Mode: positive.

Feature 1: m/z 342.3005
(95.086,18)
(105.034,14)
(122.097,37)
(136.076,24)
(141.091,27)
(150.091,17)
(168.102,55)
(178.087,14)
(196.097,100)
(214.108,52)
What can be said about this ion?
Composition C20H40NO3+; not identified further. A better scan would help confirm this. tR 333 s.
Peak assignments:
- 95.086 = C7H11+
- 105.034 = C7H5O+
- 122.097 = C8H12N+
- 136.076 = C8H10NO+
- 141.091 = C8H13O2+
- 150.091 = C9H12NO+
- 168.102 = C9H14NO2+

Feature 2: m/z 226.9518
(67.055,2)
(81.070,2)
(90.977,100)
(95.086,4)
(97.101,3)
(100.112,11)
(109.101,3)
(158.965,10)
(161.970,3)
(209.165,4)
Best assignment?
Likely salt cluster ion: C3H3O6Na4+. tR 317 s.

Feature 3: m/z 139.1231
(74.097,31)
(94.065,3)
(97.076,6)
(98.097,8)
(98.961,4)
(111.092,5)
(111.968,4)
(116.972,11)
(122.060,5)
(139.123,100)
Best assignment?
Tentative composition C8H15N2+. tR 333 s.
Peak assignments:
- 74.097 = C4H12N+ loss of C4H3N
- 94.065 = C6H8N+ loss of C2H7N
- 97.076 = C5H9N2+ loss of C3H6
- 98.097 = C6H12N+ loss of C2H3N
- 111.092 = C6H11N2+ loss of C2H4
- 139.123 = C8H15N2+ (precursor)

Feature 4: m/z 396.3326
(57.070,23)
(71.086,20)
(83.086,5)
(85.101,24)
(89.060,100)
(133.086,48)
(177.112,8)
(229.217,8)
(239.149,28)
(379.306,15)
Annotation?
[M+NH4]+ of C20H42O6; a weak lead is 2-[2-[2-[2-(2-decoxyethoxy)ethoxy]ethoxy]ethoxy]ethanol, CCCCCCCCCCOCCOCCOCCOCCOCCO or something close to it. Likely class: Organooxygen compounds. tR 313 s.
Possible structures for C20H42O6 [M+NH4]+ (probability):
- 2-[2-[2-[2-(2-decoxyethoxy)ethoxy]ethoxy]ethoxy]ethanol, CCCCCCCCCCOCCOCCOCCOCCOCCO 0.51
- CCCCC(C)CCCCOCCOCCOCCOCCOCCO 0.06
- CCCCCCC(C)CCOCCOCCOCCOCCOCCO 0.05
- CC(C)CCCCCCCOCCOCCOCCOCCOCCO 0.04
- CCCCCC(C)CCCOCCOCCOCCOCCOCCO 0.04
- other 0.30
Peak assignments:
- 57.070 = C4H9+
- 71.086 = C5H11+
- 83.086 = C6H11+
- 85.101 = C6H13+
- 89.060 = C4H9O2+
- 133.086 = C6H13O3+
- 177.112 = C8H17O4+
- 239.149 = C10H23O6+
- 379.306 = C20H43O6+ loss of NH3

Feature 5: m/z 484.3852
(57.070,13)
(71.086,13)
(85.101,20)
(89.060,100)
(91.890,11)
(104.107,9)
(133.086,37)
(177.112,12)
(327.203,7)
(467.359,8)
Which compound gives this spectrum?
[M+NH4]+ of C24H50O8; a weak lead is CCCCCCCCCCOCCOCCOCCOCCOCCOCCOCCO or something close to it. Likely class: Organooxygen compounds. tR 310 s.
Possible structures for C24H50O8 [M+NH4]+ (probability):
- CCCCCCCCCCOCCOCCOCCOCCOCCOCCOCCO 0.66
- other 0.34
Peak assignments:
- 57.070 = C4H9+
- 71.086 = C5H11+
- 85.101 = C6H13+
- 89.060 = C4H9O2+
- 133.086 = C6H13O3+
- 177.112 = C8H17O4+
- 467.359 = C24H51O8+ loss of NH3

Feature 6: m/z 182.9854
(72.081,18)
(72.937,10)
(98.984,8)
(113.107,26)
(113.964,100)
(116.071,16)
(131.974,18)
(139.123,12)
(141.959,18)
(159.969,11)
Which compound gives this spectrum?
Reads as inorganic or metal-containing ion. tR 313 s.

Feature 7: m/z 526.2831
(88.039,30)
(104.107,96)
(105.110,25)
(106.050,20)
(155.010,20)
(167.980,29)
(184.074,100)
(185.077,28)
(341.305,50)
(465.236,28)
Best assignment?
Low-mass fragments fit 106.050 C3H8NO3+, 104.107 C5H14NO+, 88.039 C3H6NO2+. No confident formula. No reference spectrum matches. tR 335 s.

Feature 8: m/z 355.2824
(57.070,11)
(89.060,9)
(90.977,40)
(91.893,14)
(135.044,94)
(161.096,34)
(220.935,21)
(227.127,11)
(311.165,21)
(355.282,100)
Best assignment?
Composition C19H40NaO4+; not identified further. This ion alone may not settle the call. tR 320 s.

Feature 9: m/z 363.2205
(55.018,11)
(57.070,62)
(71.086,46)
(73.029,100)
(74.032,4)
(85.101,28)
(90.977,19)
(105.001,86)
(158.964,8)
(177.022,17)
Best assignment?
Tentative composition C18H35O5S+. tR 324 s.
Possible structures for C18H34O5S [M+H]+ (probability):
- CCCCCCCCCCCCOC(=O)CCS(=O)CCC(=O)O (in silico) 0.17
- other 0.83
Peak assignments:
- 55.018 = C3H3O+
- 57.070 = C4H9+
- 71.086 = C5H11+
- 73.029 = C3H5O2+
- 85.101 = C6H13+
- 105.001 = C3H5O2S+
- 177.022 = C6H9O4S+

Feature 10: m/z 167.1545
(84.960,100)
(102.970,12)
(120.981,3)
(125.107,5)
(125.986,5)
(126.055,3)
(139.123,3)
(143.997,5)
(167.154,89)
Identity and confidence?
Tentative composition C10H19N2+. Possibly formed in the source. Some main peaks are unassigned, so the spectrum may be mixed. tR 331 s.

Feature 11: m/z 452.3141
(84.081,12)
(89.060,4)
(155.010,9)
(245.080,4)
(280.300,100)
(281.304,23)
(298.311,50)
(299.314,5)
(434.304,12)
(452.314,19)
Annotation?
A weak lead: LPE O-17:1, C22H46NO6P, [M+H]+. tR 322 s.
Peak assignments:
- 84.081 = C5H10N+
- 155.010 = C3H8O5P+
- 280.300 = C19H38N+
- 298.311 = C19H40NO+
- 434.304 = C22H45NO5P+ loss of H2O
- 452.314 = C22H47NO6P+ (precursor)

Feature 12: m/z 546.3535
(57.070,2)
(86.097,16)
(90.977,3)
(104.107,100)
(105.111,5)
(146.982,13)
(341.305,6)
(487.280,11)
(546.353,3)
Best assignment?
Likely formula C26H54NO7P ([M+Na]+, ion C26H54NNaO7P+). Likely class: Glycerophospholipids. tR 335 s.
Peak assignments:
- 86.097 = C5H12N+
- 104.107 = C5H14NO+
- 146.982 = C2H5NaO4P+
- 341.305 = C21H41O3+
- 487.280 = C23H45NaO7P+ loss of C3H9N
- 546.353 = C26H54NNaO7P+ (precursor)

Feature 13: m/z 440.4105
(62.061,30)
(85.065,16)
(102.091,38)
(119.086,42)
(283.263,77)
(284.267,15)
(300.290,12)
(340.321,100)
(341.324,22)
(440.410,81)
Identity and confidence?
Likely formula C27H53NO3 ([M+H]+, ion C27H54NO3+). tR 330 s.
Peak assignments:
- 62.061 = C2H8NO+
- 85.065 = C5H9O+
- 102.091 = C5H12NO+
- 119.086 = C9H11+
- 283.263 = C18H35O2+
- 300.290 = C18H38NO2+
- 340.321 = C21H42NO2+
- 440.410 = C27H54NO3+ (precursor)

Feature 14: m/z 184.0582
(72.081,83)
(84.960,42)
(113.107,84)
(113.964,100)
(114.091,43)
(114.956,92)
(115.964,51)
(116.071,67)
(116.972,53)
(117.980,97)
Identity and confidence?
Tentative composition C6H11NNaO4+. Some main peaks are unassigned, so the spectrum may be mixed. tR 323 s.

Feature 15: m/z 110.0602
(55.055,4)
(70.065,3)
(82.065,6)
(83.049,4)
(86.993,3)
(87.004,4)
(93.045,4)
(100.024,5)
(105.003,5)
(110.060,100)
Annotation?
Tentative composition C6H8NO+. tR 321 s.

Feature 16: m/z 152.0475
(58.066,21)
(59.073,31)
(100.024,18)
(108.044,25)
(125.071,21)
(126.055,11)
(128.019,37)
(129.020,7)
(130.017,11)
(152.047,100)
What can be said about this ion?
Tentative composition C6H11KNO+. This ion alone may not settle the call. tR 305 s.

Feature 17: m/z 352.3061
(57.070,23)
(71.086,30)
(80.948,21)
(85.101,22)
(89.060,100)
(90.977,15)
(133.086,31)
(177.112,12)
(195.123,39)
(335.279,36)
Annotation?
[M+NH4]+ of C18H38O5; a weak lead is 2-[2-[2-(2-decoxyethoxy)ethoxy]ethoxy]ethanol, CCCCCCCCCCOCCOCCOCCOCCO or something close to it. Likely class: Organooxygen compounds. tR 312 s.
Possible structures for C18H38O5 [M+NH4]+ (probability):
- 2-[2-[2-(2-decoxyethoxy)ethoxy]ethoxy]ethanol, CCCCCCCCCCOCCOCCOCCOCCO 0.62
- 2-[2-[2-[2-(8-methylnonoxy)ethoxy]ethoxy]ethoxy]ethanol, CC(C)CCCCCCCOCCOCCOCCOCCO 0.07
- other 0.31
Peak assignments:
- 57.070 = C4H9+
- 71.086 = C5H11+
- 85.101 = C6H13+
- 195.123 = C8H19O5+
- 335.279 = C18H39O5+ loss of NH3

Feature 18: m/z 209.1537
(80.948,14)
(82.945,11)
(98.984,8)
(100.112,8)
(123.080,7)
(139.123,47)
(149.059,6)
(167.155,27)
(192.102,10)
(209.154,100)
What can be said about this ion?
Tentative composition C13H21O2+. A better scan would help confirm this. tR 311 s.

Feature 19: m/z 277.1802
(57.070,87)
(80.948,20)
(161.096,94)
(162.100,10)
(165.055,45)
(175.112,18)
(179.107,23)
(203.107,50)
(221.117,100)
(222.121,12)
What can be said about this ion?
Likely formula C17H24O3 ([M+H]+, ion C17H25O3+). tR 318 s.
Peak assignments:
- 57.070 = C4H9+
- 161.096 = C11H13O+
- 165.055 = C9H9O3+
- 175.112 = C12H15O+
- 179.107 = C11H15O2+ loss of C6H10O
- 203.107 = C13H15O2+ loss of C4H10O
- 221.117 = C13H17O3+ loss of C4H8

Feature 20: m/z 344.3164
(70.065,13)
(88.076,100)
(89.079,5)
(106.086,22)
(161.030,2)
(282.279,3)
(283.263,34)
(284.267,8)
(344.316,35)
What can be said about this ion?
[M+H]+ of C20H41NO3; a weak lead is N,N-bis(2-hydroxyethyl)hexadecanamide, CCCCCCCCCCCCCCCC(=O)N(CCO)CCO or something close to it. Likely class: Fatty Acyls. tR 307 s.
Possible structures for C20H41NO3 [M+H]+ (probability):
- N,N-bis(2-hydroxyethyl)hexadecanamide, CCCCCCCCCCCCCCCC(=O)N(CCO)CCO 0.66
- 2-(2-hydroxyethylamino)ethyl hexadecanoate, CCCCCCCCCCCCCCCC(=O)OCCNCCO (in silico) 0.04
- other 0.30
Peak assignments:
- 70.065 = C4H8N+
- 88.076 = C4H10NO+
- 106.086 = C4H12NO2+
- 283.263 = C18H35O2+ loss of C2H7NO
- 344.316 = C20H42NO3+ (precursor)

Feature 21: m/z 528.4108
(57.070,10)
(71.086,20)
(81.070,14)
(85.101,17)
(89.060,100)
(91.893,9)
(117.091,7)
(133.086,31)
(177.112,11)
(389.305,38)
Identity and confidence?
[M+NH4]+ of C26H54O9; a weak lead is CCCCCCCCCCOCCOCCOCCOCCOCCOCCOCCOCCO or something close to it. Likely class: Organooxygen compounds. tR 309 s.
Possible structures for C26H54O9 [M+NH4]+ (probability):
- CCCCCCCCCCOCCOCCOCCOCCOCCOCCOCCOCCO 0.56
- other 0.44
Peak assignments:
- 57.070 = C4H9+
- 71.086 = C5H11+
- 81.070 = C6H9+
- 85.101 = C6H13+
- 89.060 = C4H9O2+
- 117.091 = C6H13O2+
- 133.086 = C6H13O3+
- 177.112 = C8H17O4+

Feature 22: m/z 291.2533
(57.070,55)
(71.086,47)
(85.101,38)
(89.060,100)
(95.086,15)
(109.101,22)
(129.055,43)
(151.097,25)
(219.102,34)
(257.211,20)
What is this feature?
[M+H]+ of C16H34O4; a weak lead is 2-[2-(2-decoxyethoxy)ethoxy]ethanol, CCCCCCCCCCOCCOCCOCCO or something close to it. Likely class: Organooxygen compounds. tR 311 s.
Possible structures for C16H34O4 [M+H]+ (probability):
- 2-[2-(2-decoxyethoxy)ethoxy]ethanol, CCCCCCCCCCOCCOCCOCCO 0.66
- other 0.34
Peak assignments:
- 57.070 = C4H9+
- 71.086 = C5H11+
- 85.101 = C6H13+
- 95.086 = C7H11+
- 109.101 = C8H13+
- 151.097 = C6H15O4+
- 257.211 = C15H29O3+ loss of CH6O

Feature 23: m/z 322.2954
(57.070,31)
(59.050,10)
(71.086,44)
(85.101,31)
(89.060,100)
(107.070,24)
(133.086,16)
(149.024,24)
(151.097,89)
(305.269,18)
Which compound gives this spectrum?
[M+NH4]+ of C17H36O4; probably 2-[2-(2-undecoxyethoxy)ethoxy]ethanol, CCCCCCCCCCCOCCOCCOCCO or a near isomer. Likely class: Organooxygen compounds. tR 334 s.
Possible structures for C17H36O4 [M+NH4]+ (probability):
- 2-[2-(2-undecoxyethoxy)ethoxy]ethanol, CCCCCCCCCCCOCCOCCOCCO 0.71
- other 0.29
Peak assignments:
- 57.070 = C4H9+
- 59.050 = C3H7O+
- 71.086 = C5H11+
- 85.101 = C6H13+
- 107.070 = C4H11O3+
- 151.097 = C6H15O4+
- 305.269 = C17H37O4+ loss of NH3

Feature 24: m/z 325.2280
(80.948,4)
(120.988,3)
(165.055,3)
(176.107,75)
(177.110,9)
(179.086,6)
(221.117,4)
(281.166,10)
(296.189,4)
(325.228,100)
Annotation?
Composition C21H29N2O+; not identified further. Likely class: Benzene and substituted derivatives. A better scan would help confirm this. tR 319 s.
Peak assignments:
- 176.107 = C11H14NO+
- 179.086 = C14H11+
- 281.166 = C18H21N2O+ loss of C3H8
- 325.228 = C21H29N2O+ (precursor)

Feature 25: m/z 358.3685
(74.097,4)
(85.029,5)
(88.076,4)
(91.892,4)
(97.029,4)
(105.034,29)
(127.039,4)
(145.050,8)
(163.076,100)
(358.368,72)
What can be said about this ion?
Composition C22H48NO2+; not identified further. tR 329 s.

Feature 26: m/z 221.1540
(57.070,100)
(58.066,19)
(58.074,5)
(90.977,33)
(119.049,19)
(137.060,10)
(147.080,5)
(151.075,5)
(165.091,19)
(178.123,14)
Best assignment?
[M+H]+ of C14H20O2, probably 2,6-Di-tert-butyl-1,4-benzoquinone, CC(C)(C)C1=CC(=O)C=C(C(C)(C)C)C1=O. tR 306 s.
Possible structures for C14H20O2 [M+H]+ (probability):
- 2,6-Di-tert-butyl-1,4-benzoquinone, CC(C)(C)C1=CC(=O)C=C(C(C)(C)C)C1=O 0.83
- CC(C)(C)C1=CC(=O)C(C(C)(C)C)=CC1=O 0.07
- other 0.10
Peak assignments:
- 57.070 = C4H9+
- 119.049 = C8H7O+
- 137.060 = C8H9O2+ loss of C6H12
- 147.080 = C10H11O+ loss of C4H10O
- 151.075 = C9H11O2+ loss of C5H10
- 165.091 = C10H13O2+ loss of C4H8

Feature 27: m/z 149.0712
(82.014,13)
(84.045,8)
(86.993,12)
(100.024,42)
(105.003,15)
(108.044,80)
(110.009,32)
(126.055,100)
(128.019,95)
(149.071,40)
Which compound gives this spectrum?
Tentative composition C8H9N2O+. Some main peaks are unassigned, so the spectrum may be mixed. tR 331 s.

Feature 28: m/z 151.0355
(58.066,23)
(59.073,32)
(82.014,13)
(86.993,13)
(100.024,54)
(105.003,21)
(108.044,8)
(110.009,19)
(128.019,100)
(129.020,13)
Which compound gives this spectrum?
Likely magnesium adduct ion: MgC5H7N2O2+. A better scan would help confirm this. tR 326 s.

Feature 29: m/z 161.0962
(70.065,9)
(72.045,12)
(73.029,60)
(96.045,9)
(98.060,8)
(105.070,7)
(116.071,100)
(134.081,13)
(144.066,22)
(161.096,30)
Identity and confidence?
Tentative composition C11H13O+. Possibly formed in the source. Some main peaks are unassigned, so the spectrum may be mixed. tR 320 s.

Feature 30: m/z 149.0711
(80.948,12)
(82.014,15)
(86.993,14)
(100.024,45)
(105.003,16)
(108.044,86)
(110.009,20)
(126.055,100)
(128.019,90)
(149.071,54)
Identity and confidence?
Tentative composition C8H9N2O+. Some main peaks are unassigned, so the spectrum may be mixed. tR 302 s.

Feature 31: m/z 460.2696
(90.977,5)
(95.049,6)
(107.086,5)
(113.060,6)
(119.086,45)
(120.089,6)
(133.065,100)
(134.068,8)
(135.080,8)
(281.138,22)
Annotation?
Tentative composition C26H38NO6+. tR 301 s.
Peak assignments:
- 95.049 = C6H7O+
- 107.086 = C8H11+
- 113.060 = C6H9O2+
- 119.086 = C9H11+
- 133.065 = C9H9O+
- 135.080 = C9H11O+
- 281.138 = C15H21O5+

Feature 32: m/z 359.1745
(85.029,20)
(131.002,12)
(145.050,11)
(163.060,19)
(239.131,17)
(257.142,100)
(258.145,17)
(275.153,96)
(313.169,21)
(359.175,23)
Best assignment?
Precursor loses CH2O2 to 313.169. Low-mass fragments fit 145.050 C6H9O4+, 85.029 C4H5O2+. No confident formula. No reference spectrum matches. tR 303 s.

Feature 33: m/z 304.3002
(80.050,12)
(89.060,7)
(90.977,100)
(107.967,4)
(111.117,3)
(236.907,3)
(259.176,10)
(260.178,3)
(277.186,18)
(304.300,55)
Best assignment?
Composition C21H38N+; not identified further. A better scan would help confirm this. Some main peaks are unassigned, so the spectrum may be mixed. tR 334 s.

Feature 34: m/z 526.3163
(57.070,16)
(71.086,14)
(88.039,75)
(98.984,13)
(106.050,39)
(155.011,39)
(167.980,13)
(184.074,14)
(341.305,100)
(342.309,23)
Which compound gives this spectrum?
A weak lead: LPS 18:0, C24H48NO9P, [M+H]+. tR 330 s.
Peak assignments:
- 57.070 = C4H9+
- 71.086 = C5H11+
- 88.039 = C3H6NO2+
- 98.984 = H4O4P+
- 106.050 = C3H8NO3+
- 155.011 = C3H8O5P+
- 184.074 = C5H15NO4P+
- 341.305 = C21H41O3+

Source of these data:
Source: Homo sapiens
Instrument: Q Exactive
Run details: material: human milk
Keywords: Human milk, Breastmilk
MassIVE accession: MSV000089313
